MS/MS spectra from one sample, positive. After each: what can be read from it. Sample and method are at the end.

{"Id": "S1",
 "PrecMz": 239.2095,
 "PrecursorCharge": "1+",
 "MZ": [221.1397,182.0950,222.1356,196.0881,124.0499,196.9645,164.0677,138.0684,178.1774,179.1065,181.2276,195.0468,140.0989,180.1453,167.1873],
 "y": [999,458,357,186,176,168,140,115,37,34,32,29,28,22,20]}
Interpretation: The ion is C14H27N2O+. A better scan would help confirm this. Some main peaks are unassigned, so the spectrum may be mixed. It comes off at 86.2 min.

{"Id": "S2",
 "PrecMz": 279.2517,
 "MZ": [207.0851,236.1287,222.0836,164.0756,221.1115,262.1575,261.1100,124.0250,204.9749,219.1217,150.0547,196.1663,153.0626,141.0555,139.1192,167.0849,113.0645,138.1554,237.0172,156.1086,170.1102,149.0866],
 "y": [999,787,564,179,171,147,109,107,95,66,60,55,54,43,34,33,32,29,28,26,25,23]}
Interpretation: Tentative composition C16H31N4+. A better scan would help confirm this. Some main peaks are unassigned, so the spectrum may be mixed. It comes off at 86.2 min.

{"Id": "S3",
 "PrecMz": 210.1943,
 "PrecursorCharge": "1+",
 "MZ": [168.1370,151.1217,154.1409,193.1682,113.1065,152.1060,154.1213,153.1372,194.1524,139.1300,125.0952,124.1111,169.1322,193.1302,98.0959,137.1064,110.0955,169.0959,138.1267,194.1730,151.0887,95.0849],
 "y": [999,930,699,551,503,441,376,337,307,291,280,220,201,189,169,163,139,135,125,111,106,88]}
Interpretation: The ion is C12H24N3+. A better scan would help confirm this. Some main peaks are unassigned, so the spectrum may be mixed. It comes off at 86.3 min.

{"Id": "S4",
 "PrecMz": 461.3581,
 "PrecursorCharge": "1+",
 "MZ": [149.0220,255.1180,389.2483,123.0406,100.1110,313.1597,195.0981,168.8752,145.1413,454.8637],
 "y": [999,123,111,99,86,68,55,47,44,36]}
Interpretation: Likely formula C29H48O4 ([M+H]+, ion C29H49O4+). Class: Benzene and substituted derivatives. (p = 0.80). It comes off at 86.6 min.
Structure candidates for C29H48O4 [M+H]+, most likely first: 1-O-decyl 2-O-undecyl benzene-1,2-dicarboxylate, CCCCCCCCCCCOC(=O)c1ccccc1C(=O)OCCCCCCCCCC: 0.20 | 2-henicosoxycarbonylbenzoic acid, CCCCCCCCCCCCCCCCCCCCCOC(=O)c1ccccc1C(=O)O: 0.07 | none of these: 0.73
Peak assignments: m/z 149.0220 C8H5O3+

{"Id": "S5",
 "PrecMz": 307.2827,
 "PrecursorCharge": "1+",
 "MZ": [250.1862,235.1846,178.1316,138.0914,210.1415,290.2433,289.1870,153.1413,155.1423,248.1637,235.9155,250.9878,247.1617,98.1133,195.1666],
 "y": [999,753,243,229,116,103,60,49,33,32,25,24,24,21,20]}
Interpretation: The ion is C18H35N4+. A better scan would help confirm this. Some main peaks are unassigned, so the spectrum may be mixed. It comes off at 86.6 min.

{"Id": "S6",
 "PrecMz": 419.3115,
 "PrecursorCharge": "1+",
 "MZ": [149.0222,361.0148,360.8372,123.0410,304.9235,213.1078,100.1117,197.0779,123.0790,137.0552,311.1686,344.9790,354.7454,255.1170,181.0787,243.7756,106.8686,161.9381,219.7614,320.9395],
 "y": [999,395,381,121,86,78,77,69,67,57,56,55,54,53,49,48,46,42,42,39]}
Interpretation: [M+H]+ of C26H42O4; a weak lead is Diisononyl phthalate, CC(C)CCCCCCOC(=O)c1ccccc1C(=O)OCCCCCCC(C)C or something close to it. (p = 0.54). It comes off at 86.7 min.
Structure candidates for C26H42O4 [M+H]+, most likely first: Diisononyl phthalate, CC(C)CCCCCCOC(=O)c1ccccc1C(=O)OCCCCCCC(C)C: 0.24 | none of these: 0.76
Peak assignments: m/z 123.0790 C8H11O+ | m/z 149.0222 C8H5O3+

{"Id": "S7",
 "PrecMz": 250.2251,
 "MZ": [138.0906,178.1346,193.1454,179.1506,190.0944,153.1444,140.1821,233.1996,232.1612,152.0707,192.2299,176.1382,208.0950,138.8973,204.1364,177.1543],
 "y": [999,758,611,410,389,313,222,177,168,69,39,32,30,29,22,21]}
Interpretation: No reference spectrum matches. No formula scored well. Neutral losses: NH3 to 233.1996. It comes off at 86.8 min.

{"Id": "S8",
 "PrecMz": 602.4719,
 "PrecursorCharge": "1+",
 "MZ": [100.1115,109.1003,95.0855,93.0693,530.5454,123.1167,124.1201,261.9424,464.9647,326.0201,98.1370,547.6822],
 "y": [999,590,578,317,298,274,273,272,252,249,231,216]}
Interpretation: Tentative composition C37H64NO5+. (p = 0.60). It comes off at 86.8 min.
Structure candidates for C37H63NO5 [M+H]+, most likely first: COC1CC23COCC(C)(C1OCC(C)(N)C(C)C)C2CCC1C3=CCC2(C)C(C(=O)O)C(C)(C(C)C(C)C)CCC12C: 0.12 | none of these: 0.88
Peak assignments: m/z 93.0693 C7H9+ | m/z 95.0855 C7H11+ | m/z 100.1115 C6H14N+ | m/z 109.1003 C8H13+ | m/z 123.1167 C9H15+

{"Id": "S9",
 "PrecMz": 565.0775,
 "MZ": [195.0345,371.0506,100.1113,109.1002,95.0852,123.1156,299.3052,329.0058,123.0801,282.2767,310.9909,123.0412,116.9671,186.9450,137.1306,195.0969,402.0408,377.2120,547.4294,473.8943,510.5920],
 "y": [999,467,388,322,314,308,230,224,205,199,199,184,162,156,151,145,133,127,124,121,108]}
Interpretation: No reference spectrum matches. No formula scored well. Low-mass fragments fit 123.1156 C9H15+, 123.0801 C8H11O+, 109.1002 C8H13+, 100.1113 C6H14N+, 95.0852 C7H11+. It comes off at 86.9 min.

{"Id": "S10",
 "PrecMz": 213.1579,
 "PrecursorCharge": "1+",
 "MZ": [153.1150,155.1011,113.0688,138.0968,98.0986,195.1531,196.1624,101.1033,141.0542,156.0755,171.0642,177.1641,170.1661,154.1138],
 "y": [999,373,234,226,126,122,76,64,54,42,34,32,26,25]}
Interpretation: Tentative composition C11H21N2O2+. Some main peaks are unassigned, so the spectrum may be mixed. It comes off at 87.4 min.

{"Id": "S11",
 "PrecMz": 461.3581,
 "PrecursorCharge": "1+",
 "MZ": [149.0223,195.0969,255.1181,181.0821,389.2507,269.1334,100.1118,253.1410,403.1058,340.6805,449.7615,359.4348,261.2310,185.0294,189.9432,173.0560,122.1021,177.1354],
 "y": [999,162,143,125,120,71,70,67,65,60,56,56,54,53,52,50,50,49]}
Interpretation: Likely formula C29H48O4 ([M+H]+, ion C29H49O4+). Class: Benzene and substituted derivatives. (p = 0.78). It comes off at 87.7 min.
Structure candidates for C29H48O4 [M+H]+, most likely first: 1-O-decyl 2-O-undecyl benzene-1,2-dicarboxylate, CCCCCCCCCCCOC(=O)c1ccccc1C(=O)OCCCCCCCCCC: 0.20 | 2-henicosoxycarbonylbenzoic acid, CCCCCCCCCCCCCCCCCCCCCOC(=O)c1ccccc1C(=O)O: 0.07 | none of these: 0.73
Peak assignments: m/z 149.0223 C8H5O3+ | m/z 253.1410 C14H21O4+

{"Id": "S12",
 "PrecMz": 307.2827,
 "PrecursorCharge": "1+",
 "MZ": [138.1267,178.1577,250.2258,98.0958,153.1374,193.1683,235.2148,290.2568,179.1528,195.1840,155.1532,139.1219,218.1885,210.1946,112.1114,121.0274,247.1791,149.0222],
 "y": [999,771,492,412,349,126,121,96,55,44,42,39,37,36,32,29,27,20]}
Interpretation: [M+H]+ of C18H34N4; a weak lead is CCC1CC(=NN=C2CC(C)(C)NC(C)(C)C2)CC(C)(C)N1 or something close to it. (p = 0.51). It comes off at 87.7 min.
Structure candidates for C18H34N4 [M+H]+, most likely first: CC1(C)CC(=NN=C2CC(C)(C)NC(C)(C)C2)CC(C)(C)N1: 0.22 | CCC1CC(=NN=C2CC(C)(C)NC(C)(C)C2)CC(C)(C)N1: 0.09 | none of these: 0.69
Peak assignments: m/z 98.0958 C6H12N+ | m/z 138.1267 C9H16N+ | m/z 153.1374 C9H17N2+ | m/z 155.1532 C9H19N2+ | m/z 178.1577 C12H20N+ | m/z 179.1528 C11H19N2+ | m/z 193.1683 C12H21N2+ | m/z 195.1840 C12H23N2+ | m/z 235.2148 C15H27N2+ loss of C3H8N2 | m/z 250.2258 C15H28N3+ loss of C3H7N | m/z 290.2568 C18H32N3+ loss of NH3

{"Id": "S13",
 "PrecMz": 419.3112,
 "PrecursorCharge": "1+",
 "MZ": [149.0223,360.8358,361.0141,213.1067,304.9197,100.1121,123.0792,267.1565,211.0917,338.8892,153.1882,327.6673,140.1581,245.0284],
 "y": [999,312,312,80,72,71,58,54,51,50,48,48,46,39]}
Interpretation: [M+H]+ of C26H42O4; a weak lead is Diisononyl phthalate, CC(C)CCCCCCOC(=O)c1ccccc1C(=O)OCCCCCCC(C)C or something close to it. (p = 0.53). It comes off at 87.8 min.
Structure candidates for C26H42O4 [M+H]+, most likely first: Diisononyl phthalate, CC(C)CCCCCCOC(=O)c1ccccc1C(=O)OCCCCCCC(C)C: 0.24 | none of these: 0.76
Peak assignments: m/z 123.0792 C8H11O+ | m/z 149.0223 C8H5O3+ | m/z 267.1565 C15H23O4+

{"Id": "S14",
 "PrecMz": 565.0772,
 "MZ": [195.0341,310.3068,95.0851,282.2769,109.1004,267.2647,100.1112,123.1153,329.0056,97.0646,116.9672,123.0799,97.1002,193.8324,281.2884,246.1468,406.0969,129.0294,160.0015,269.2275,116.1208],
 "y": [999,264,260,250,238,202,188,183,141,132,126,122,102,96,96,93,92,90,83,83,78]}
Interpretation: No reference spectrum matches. No formula scored well. Low-mass fragments fit 123.1153 C9H15+, 123.0799 C8H11O+, 109.1004 C8H13+, 100.1112 C6H14N+, 97.1002 C7H13+, 97.0646 C6H9O+, 95.0851 C7H11+. It comes off at 87.9 min.

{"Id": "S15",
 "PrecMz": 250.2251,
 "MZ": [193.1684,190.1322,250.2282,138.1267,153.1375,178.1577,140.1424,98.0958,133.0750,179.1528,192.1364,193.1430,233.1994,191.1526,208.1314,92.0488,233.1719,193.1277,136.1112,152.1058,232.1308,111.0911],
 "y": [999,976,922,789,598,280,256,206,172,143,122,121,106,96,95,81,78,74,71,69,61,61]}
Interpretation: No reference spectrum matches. No formula scored well. Neutral losses: NH3 to 233.1994. Low-mass fragments fit 153.1375 C9H17N2+, 140.1424 C9H18N+, 138.1267 C9H16N+, 136.1112 C9H14N+, 98.0958 C6H12N+. It comes off at 87.9 min.

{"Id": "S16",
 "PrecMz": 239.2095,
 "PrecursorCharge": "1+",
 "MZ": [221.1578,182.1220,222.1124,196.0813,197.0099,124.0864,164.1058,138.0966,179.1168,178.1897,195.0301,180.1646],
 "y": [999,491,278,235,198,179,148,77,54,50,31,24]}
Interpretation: The ion is C14H27N2O+. A better scan would help confirm this. Some main peaks are unassigned, so the spectrum may be mixed. It comes off at 88.0 min.

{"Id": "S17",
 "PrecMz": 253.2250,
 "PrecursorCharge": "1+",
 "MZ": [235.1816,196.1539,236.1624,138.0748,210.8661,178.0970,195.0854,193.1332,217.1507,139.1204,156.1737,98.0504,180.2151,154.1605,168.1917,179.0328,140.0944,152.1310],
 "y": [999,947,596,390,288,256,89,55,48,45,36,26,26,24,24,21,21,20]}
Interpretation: The ion is C15H29N2O+. A better scan would help confirm this. Some main peaks are unassigned, so the spectrum may be mixed. It comes off at 88.0 min.

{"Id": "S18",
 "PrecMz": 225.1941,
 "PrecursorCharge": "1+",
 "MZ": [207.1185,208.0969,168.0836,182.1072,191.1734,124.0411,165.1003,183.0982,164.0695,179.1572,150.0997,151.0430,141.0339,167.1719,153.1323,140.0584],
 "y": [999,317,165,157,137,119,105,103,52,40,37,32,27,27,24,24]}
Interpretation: The ion is C13H25N2O+. A better scan would help confirm this. Some main peaks are unassigned, so the spectrum may be mixed. It comes off at 88.1 min.

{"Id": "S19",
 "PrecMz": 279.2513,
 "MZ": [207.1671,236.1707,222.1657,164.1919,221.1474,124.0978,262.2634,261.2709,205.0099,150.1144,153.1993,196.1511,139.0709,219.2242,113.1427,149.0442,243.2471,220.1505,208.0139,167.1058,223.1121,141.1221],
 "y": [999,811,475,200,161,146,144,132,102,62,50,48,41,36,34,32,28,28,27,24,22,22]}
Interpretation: Tentative composition C16H31N4+. A better scan would help confirm this. Some main peaks are unassigned, so the spectrum may be mixed. It comes off at 88.4 min.

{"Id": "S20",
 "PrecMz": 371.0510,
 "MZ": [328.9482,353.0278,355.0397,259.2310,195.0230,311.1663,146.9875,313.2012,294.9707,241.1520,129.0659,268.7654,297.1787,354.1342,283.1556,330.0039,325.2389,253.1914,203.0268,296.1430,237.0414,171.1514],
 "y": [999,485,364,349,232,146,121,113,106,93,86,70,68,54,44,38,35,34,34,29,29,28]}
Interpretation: Reads as metal adduct ion. A better scan would help confirm this. (p = 0.76). It comes off at 88.4 min.

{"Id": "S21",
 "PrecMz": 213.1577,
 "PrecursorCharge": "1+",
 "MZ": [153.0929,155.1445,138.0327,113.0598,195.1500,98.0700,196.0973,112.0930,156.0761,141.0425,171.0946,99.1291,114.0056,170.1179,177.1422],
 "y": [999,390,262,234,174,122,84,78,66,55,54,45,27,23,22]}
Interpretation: The ion is C11H21N2O2+. A better scan would help confirm this. Some main peaks are unassigned, so the spectrum may be mixed. It comes off at 88.4 min.

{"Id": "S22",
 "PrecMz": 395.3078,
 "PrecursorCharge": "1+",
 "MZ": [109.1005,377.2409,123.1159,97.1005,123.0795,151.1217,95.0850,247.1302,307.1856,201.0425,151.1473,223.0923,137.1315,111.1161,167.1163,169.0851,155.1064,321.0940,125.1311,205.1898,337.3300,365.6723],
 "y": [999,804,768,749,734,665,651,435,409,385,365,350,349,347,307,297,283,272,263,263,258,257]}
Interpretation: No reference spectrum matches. No formula scored well. Low-mass fragments fit 155.1064 C9H15O2+, 151.1473 C11H19+, 151.1217 C9H15N2+, 137.1315 C10H17+, 125.1311 C9H17+, 123.1159 C9H15+, 123.0795 C8H11O+, 111.1161 C8H15+, 109.1005 C8H13+, 97.1005 C7H13+, 95.0850 C7H11+. It comes off at 88.5 min.

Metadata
Organism: Mus musculus
Study design: Lipidomics of mouse lungs during normal postnatal development, comparing post-natal day 7, day 14 and adult animals. Lipid fractions from a modified Folch extraction were analysed by LC-MS/MS.
Strain: C57BL/6J
Method: LC-MS/MS lipidomics, HSS T3 column, Velos Orbitrap, positive mode
Material: lung
Study: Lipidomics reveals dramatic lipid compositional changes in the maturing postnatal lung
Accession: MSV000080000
